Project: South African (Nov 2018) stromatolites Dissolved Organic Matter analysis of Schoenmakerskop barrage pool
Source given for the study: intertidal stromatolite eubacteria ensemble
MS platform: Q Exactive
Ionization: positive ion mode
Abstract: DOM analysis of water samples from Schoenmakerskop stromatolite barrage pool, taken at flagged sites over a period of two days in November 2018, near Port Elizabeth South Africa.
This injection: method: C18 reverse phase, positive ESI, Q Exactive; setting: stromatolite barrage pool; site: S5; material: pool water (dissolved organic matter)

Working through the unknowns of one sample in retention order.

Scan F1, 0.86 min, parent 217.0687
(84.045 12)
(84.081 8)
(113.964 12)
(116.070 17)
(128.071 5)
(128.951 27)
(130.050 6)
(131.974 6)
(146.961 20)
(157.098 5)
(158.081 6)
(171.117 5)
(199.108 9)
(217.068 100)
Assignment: By mass alone: 84.045 C4H6NO+. No formula scored well. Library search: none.

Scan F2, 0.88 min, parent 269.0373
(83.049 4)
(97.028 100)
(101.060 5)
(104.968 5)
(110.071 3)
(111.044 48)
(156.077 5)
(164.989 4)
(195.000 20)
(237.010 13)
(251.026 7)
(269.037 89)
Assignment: Neutral losses: CH4O to 237.010. No formula scored well. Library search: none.

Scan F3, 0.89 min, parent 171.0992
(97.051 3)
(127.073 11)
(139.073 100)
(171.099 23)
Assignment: [M+H]+ of C5H10N6O, probably 2-N-(methoxymethyl)-1,3,5-triazine-2,4,6-triamine, COCNc1nc(N)nc(N)n1. Estimated probability 0.72.
Structure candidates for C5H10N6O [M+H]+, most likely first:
  0.72 2-N-(methoxymethyl)-1,3,5-triazine-2,4,6-triamine, COCNc1nc(N)nc(N)n1
  0.28 none of these
